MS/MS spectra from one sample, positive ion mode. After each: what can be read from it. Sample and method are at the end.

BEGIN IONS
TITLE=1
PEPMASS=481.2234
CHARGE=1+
144.049 4
144.101 54 C7H14NO2+
144.149 3 C7H18N3+
333.100 4
394.156 5 C25H20N3O2+ loss of C4H9NO
478.284 3
481.220 100 precursor
END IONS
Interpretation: Likely formula C29H28N4O3 ([M+H]+, ion C29H29N4O3+). Likely class: Indoles and derivatives. This scan alone may not settle the call. Confidence 0.76. RT 2.7 min.
Candidates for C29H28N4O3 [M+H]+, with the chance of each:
- N,N-Dimethylstaurosporine, COC1C(N(C)C)CC2OC1(C)n1c3ccccc3c3c4c(c5c6ccccc6n2c5c31)C(=O)NC4: 37%
- something else: 63%

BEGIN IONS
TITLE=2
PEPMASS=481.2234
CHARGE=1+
102.091 34 C5H12NO+
144.102 100 C7H14NO2+
144.170 5
269.097 5 C20H13O+
311.098 4
319.117 9 C18H15N4O2+
362.128 9 C24H16N3O+
394.155 8 C25H20N3O2+ loss of C4H9NO
404.139 18 C26H18N3O2+ loss of C3H11NO
481.227 23 precursor
END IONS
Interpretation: Tentatively N,N-Dimethylstaurosporine, COC1C(N(C)C)CC2OC1(C)n1c3ccccc3c3c4c(c5c6ccccc6n2c5c31)C(=O)NC4 (C29H28N4O3, [M+H]+). Likely class: Indoles and derivatives. Confidence 0.50. RT 2.7 min.
Candidates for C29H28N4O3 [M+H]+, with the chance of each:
- N,N-Dimethylstaurosporine, COC1C(N(C)C)CC2OC1(C)n1c3ccccc3c3c4c(c5c6ccccc6n2c5c31)C(=O)NC4: 50%
- something else: 50%

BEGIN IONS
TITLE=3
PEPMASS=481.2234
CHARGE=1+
101.082 23
102.091 100 C5H12NO+
113.064 10
144.101 23 C7H14NO2+
144.128 5
161.093 8
308.237 5
310.087 5 C21H12NO2+
311.093 11 C19H11N4O+
319.119 6 C18H15N4O2+
351.152 27
362.119 6 C25H16NO2+
363.134 15 C24H17N3O+•
394.154 13 C25H20N3O2+ loss of C4H9NO
END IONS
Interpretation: Likely formula C29H28N4O3 ([M+H]+, ion C29H29N4O3+). This scan alone may not settle the call. Confidence 0.76. RT 2.7 min.
Candidates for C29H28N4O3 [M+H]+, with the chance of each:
- N,N-Dimethylstaurosporine, COC1C(N(C)C)CC2OC1(C)n1c3ccccc3c3c4c(c5c6ccccc6n2c5c31)C(=O)NC4: 37%
- something else: 63%

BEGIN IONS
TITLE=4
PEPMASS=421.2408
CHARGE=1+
177.088 19
207.099 35 C8H11N6O+
208.095 5 C11H14NO3+
253.140 5 C9H21N2O6+
283.150 100 C10H23N2O7+
284.152 18
329.192 16 C13H25N6O4+ loss of C3H8O3
359.202 42 C14H27N6O5+ (*CN(COC)c1nc(N(COC)COC)nc(N(COC)COC)n1)
360.205 10
END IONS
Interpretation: Likely COCOCN(COC)c1nc(N(COC)COC)nc(N(COC)COC)n1 (C16H32N6O7, [M+H]+). Confidence 0.74. RT 2.9 min.
Candidates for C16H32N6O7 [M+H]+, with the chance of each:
- COCOCN(COC)c1nc(N(COC)COC)nc(N(COC)COC)n1: 74%
- something else: 26%

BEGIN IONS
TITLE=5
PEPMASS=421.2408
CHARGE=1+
207.099 41
253.139 5 C9H21N2O6+
283.151 100 C10H23N2O7+
284.156 13
329.192 10 C13H25N6O4+ loss of C3H8O3
359.202 39 C14H27N6O5+ (*CN(COC)c1nc(N(COC)COC)nc(N(COC)COC)n1)
END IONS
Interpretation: Likely COCOCN(COC)c1nc(N(COC)COC)nc(N(COC)COC)n1 (C16H32N6O7, [M+H]+). Likely class: Organonitrogen compounds. Confidence 0.74. RT 2.9 min.
Candidates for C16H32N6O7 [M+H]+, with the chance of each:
- COCOCN(COC)c1nc(N(COC)COC)nc(N(COC)COC)n1: 74%
- something else: 26%

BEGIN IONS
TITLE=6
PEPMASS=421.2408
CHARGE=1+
177.088 99 C7H9N6+
177.142 4
178.090 5
193.120 9
207.098 100
208.103 9
223.123 5
253.139 10 C9H21N2O6+
283.150 33 C10H23N2O7+
284.155 5
END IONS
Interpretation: Likely COCOCN(COC)c1nc(N(COC)COC)nc(N(COC)COC)n1 (C16H32N6O7, [M+H]+). Likely class: Organonitrogen compounds. Confidence 0.75. RT 2.9 min.
Candidates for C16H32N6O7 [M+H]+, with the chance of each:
- COCOCN(COC)c1nc(N(COC)COC)nc(N(COC)COC)n1: 75%
- something else: 25%

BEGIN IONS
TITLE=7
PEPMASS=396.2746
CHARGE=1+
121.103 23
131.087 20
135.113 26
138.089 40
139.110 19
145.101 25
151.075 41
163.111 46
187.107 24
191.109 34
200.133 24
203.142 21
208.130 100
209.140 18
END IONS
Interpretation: Composition C22H38NO5+; not identified further. RT 2.9 min.

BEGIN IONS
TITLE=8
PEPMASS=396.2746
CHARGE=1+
105.068 41
106.064 25
107.086 89 C8H11+
109.100 34 C8H13+
113.096 44 C7H13O+
116.075 17
121.102 41 C9H13+
123.078 20
142.094 39
145.099 34
148.088 39 C10H12O+•
163.111 100 C11H15O+
173.099 23
200.118 28 C14H16O+•
END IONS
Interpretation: Tentative composition C22H38NO5+. Confidence 0.86. RT 3.0 min.

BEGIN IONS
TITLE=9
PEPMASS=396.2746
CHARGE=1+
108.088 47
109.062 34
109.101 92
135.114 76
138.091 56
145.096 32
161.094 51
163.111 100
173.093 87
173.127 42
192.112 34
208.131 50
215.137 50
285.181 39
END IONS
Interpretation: Likely formula C22H37NO5 ([M+H]+, ion C22H38NO5+). Some main peaks are unassigned, so the spectrum may be mixed. RT 3.0 min.

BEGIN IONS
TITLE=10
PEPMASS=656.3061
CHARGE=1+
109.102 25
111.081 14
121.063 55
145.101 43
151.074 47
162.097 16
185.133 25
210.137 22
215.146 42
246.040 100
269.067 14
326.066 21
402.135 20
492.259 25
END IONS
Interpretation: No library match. Formula: undetermined. Small ions: 145.101 C11H13+, 111.081 C7H11O+, 109.102 C8H13+. RT 3.0 min.

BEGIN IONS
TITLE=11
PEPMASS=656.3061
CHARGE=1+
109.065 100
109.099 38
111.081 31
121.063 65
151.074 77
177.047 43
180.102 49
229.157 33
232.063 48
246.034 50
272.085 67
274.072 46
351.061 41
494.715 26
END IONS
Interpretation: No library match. Formula: undetermined. Small ions: 111.081 C7H11O+, 109.065 C7H9O+. RT 3.1 min.

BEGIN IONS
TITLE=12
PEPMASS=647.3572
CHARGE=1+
151.077 10
163.069 24
225.102 29 C14H13N2O+
283.157 10
359.202 20 C25H27O2+
360.209 11 C23H26N3O+
522.259 7 C34H36NO4+
583.302 25 C38H39N4O2+ loss of C2H8O2
585.319 16 C38H41N4O2+ loss of C2H6O2
597.258 7
597.302 9
615.293 11
615.332 100 C39H43N4O3+ loss of CH4O
616.333 21
END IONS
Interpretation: Tentative composition C40H47N4O4+. This scan alone may not settle the call. Confidence 0.85. RT 3.1 min.
Candidates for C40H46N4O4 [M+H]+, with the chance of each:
- CCC12C=CCN3CCC4(c5ccccc5NC45OC4(CC)CC67CC(C(=O)OC)=C8Nc9ccccc9C8(CCN6C4C5C1)C7O)C32: 15%
- CCC12CC34CC(C(=O)OC)=C5Nc6ccccc6C56CCN3C1C1CC3(C(C)O)CCCN5CCC7(c8ccccc8N(C64)C17O2)C53 (in silico): 3%
- something else: 82%

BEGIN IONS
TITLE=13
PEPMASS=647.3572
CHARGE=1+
195.100 49
225.108 15
271.137 19
283.151 100 C13H21N3O4+•
284.151 13 C17H20N2O2+•
301.155 31 C17H21N2O3+
315.167 13
359.211 9 C24H27N2O+
475.215 13 C30H27N4O2+
491.134 13
521.251 37 C32H33N4O3+
553.278 15 C33H37N4O4+ loss of C7H10
583.306 41 C38H39N4O2+ loss of C2H8O2
585.314 9 C39H41N2O3+ loss of CH6N2O
END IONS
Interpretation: Tentative composition C40H47N4O4+. This scan alone may not settle the call. Confidence 0.68. RT 3.1 min.

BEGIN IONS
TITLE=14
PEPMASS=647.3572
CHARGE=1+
163.072 65
163.127 5
175.990 5
177.088 44
177.157 17
178.086 22 C10H12NO2+
178.103 9
178.871 13
195.097 46 C6H15N2O5+
207.099 100 C8H11N6O+
225.108 21
253.141 15
283.149 35
527.060 13
END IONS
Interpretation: Tentative composition C24H47N12O9+. Confidence 0.54. RT 3.1 min.
Candidates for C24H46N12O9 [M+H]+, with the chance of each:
- COCN(COC)c1nc(NCOCNc2nc(N(COC)COC)nc(N(COC)COC)n2)nc(N(COC)COC)n1: 33%
- something else: 67%

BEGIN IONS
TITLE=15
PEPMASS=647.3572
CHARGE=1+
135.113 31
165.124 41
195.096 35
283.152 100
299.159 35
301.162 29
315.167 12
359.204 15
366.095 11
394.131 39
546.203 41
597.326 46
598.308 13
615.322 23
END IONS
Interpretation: Tentative composition C40H47N4O4+. This scan alone may not settle the call. RT 3.1 min.

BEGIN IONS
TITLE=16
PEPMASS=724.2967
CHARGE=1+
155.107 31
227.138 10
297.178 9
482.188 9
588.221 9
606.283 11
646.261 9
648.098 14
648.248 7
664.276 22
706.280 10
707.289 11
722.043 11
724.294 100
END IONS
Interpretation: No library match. Formula: undetermined. Mass differences fit H2O to 706.280, C2H4O2 to 664.276. Small ions: 155.107 C9H15O2+. RT 3.1 min.

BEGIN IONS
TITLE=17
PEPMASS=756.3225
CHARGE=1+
151.070 23
153.089 20
163.108 19
219.129 17
297.179 16
332.071 16
647.275 7
664.268 30 C33H44O14+•
706.282 6 C38H44NO12+ loss of CH6O2
720.333 6
724.293 100 C38H46NO13+ loss of CH4O
725.109 7
725.305 29 C38H47NO13+•
725.666 6
END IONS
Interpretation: Tentative composition C39H50NO14+. Confidence 0.68. RT 3.4 min.
Candidates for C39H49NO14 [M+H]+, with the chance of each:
- Rifamycin b, COC1C=COC2(C)Oc3c(C)c(O)c4c(O)c(cc(OCC(=O)O)c4c3C2=O)N=C(O)C(C)=CC=CC(C)C(O)C(C)C(O)C(C)C(OC(C)=O)C1C: 47%
- Rifamycin L, COC1C=COC2(C)Oc3c(C)c(O)c4c(O)c(cc(OC(=O)CO)c4c3C2=O)NC(=O)C(C)=CC=CC(C)C(O)C(C)C(O)C(C)C(OC(C)=O)C1C: 7%
- something else: 46%

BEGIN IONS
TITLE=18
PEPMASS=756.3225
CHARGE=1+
119.082 6
241.184 4
540.190 5
702.458 4
724.294 100 C38H46NO13+ loss of CH4O
725.299 27
756.321 15 precursor
END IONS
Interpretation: Tentative composition C39H50NO14+. Likely class: Naphthofurans. Confidence 0.68. RT 3.4 min.
Candidates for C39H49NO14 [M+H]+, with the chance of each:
- Rifamycin b, COC1C=COC2(C)Oc3c(C)c(O)c4c(O)c(cc(OCC(=O)O)c4c3C2=O)N=C(O)C(C)=CC=CC(C)C(O)C(C)C(O)C(C)C(OC(C)=O)C1C: 47%
- Rifamycin L, COC1C=COC2(C)Oc3c(C)c(O)c4c(O)c(cc(OC(=O)CO)c4c3C2=O)NC(=O)C(C)=CC=CC(C)C(O)C(C)C(O)C(C)C(OC(C)=O)C1C: 7%
- something else: 46%

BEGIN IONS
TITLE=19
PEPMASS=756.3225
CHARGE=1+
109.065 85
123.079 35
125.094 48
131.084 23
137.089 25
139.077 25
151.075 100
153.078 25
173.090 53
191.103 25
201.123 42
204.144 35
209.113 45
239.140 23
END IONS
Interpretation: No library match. Formula: undetermined. RT 3.5 min.

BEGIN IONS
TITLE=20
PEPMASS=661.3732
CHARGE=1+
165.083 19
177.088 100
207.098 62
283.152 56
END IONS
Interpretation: Tentative composition C40H53O8+. This scan alone may not settle the call. Some main peaks are unassigned, so the spectrum may be mixed. RT 3.5 min.

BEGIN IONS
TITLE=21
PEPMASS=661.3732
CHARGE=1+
177.082 6
207.097 29
283.152 100 C15H23O5+
284.148 23
285.156 11
315.178 25 C16H27O6+
630.351 24 C39H50O7+•
630.400 5
END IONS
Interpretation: Tentative composition C40H53O8+. Confidence 0.78. RT 3.6 min.

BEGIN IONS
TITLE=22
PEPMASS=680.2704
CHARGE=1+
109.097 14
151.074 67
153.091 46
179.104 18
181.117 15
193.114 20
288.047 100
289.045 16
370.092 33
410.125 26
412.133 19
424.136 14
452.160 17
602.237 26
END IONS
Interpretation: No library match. Formula: undetermined. RT 3.8 min.

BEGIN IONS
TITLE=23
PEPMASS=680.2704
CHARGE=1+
107.086 47
109.097 31
111.043 49
123.078 41 C6H9N3+•
145.100 36 C11H13+
151.072 82
151.111 26 C10H15O+
161.096 100
163.111 29 C11H15O+
175.118 24 C6H15N4O2+
218.000 26
260.057 38
288.049 62
392.096 31
END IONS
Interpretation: Tentative composition C35H37F3N5O6+. Confidence 0.66. RT 3.8 min.
Candidates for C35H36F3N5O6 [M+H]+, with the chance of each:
- COc1ccc(CNC(=O)CN2CCc3c(-c4cccc(OC(F)(F)F)c4)ccc(CNC(=O)C4CC4c4nc(C)no4)c3C2)c(OC)c1: 38%
- something else: 62%

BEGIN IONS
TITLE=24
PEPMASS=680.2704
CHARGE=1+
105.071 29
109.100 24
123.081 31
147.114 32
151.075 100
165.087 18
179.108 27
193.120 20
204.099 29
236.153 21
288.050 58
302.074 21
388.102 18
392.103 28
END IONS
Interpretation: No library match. Formula: undetermined. Small ions: 123.081 C8H11O+, 105.071 C8H9+. RT 3.8 min.

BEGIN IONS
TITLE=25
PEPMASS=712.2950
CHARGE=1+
123.043 50 C7H7O2+
123.084 38
135.078 70
151.074 21
163.109 21
179.100 28
180.101 9
191.105 32 C12H15O2+
288.048 100 C14H10NO6+
289.048 15
355.121 34 C13H23O11+
355.156 8
394.121 13
410.116 30
END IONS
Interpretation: Tentative composition C37H46NO13+. Confidence 0.51. RT 3.8 min.
Candidates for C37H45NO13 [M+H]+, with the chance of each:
- 3-hydroxyrifamycin S, COC1C=COC2(C)Oc3c(C)c(O)c4c(c3C2=O)C(=O)C(=O)C(=C4O)NC(=O)C(C)=CC=CC(C)C(O)C(C)C(O)C(C)C(OC(C)=O)C1C: 35%
- something else: 65%

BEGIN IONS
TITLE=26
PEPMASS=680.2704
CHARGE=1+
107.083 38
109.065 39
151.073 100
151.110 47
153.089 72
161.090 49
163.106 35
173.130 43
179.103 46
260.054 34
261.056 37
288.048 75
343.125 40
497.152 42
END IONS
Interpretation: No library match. Formula: undetermined. RT 3.9 min.

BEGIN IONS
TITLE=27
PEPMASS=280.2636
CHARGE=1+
100.079 52
109.101 100 C8H13+
119.083 22
121.102 67 C9H13+
123.115 38
125.132 40 C9H17+
126.090 25
128.107 23 C7H14NO+
135.116 26 C10H15+
149.058 12
163.146 39
175.143 23
181.187 28
261.925 13
END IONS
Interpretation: Likely formula C18H33NO ([M+H]+, ion C18H34NO+). Confidence 0.78. RT 4.9 min.

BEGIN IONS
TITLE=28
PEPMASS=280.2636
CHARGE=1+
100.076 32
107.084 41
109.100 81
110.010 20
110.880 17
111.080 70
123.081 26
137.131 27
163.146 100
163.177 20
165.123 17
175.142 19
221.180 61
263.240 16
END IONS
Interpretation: Composition C18H34NO+; not identified further. Some main peaks are unassigned, so the spectrum may be mixed. RT 5.0 min.

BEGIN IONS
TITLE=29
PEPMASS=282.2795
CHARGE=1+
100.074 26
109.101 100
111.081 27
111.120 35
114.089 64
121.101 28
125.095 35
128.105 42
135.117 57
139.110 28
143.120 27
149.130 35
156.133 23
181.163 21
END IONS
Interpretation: Composition C18H36NO+; not identified further. May be an in-source fragment. Some main peaks are unassigned, so the spectrum may be mixed. RT 5.2 min.

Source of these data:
Source: Salinispora arenicola
Instrument: 6520 Quadrupole Time-of-Flight LC/MS
Setting: isolation site: Sea of Cortez
Extract: ethyl acetate
Time: day 12
Medium: A1 medium
Strain: CNH_643
Title: Salinispora chemotyping project
Keywords: salinispora
